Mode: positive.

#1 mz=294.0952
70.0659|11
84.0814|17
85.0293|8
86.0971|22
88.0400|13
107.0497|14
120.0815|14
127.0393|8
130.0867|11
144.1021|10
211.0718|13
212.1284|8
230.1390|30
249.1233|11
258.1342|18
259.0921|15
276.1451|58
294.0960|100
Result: Tentative composition C12H17NNaO6+. This ion alone may not settle the call. Estimated probability 0.63. RT = 101 s

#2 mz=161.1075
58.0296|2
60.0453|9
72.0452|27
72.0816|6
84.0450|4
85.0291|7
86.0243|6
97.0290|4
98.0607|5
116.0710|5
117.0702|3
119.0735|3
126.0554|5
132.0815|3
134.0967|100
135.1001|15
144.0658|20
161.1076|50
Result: Mass differences fit HCN to 134.0967. Tentative composition C10H13N2+. Possibly formed in the source. Estimated probability 0.79. RT = 100 s

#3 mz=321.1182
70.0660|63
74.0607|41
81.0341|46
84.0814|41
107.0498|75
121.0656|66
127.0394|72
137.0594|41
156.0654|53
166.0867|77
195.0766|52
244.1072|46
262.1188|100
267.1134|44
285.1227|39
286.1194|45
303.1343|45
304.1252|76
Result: Small ions: 127.0394 C6H7O3+, 121.0656 C8H9O+, 107.0498 C7H7O+, 84.0814 C5H10N+, 81.0341 C5H5O+. Commonly read as 84.0814 (lysine or pipecolate immonium), though other structures fit. No confident formula. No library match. RT = 99 s

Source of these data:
Species: Cyrtopodium glutiniferum
Mass spectrometer: Q Exactive Plus
Preparation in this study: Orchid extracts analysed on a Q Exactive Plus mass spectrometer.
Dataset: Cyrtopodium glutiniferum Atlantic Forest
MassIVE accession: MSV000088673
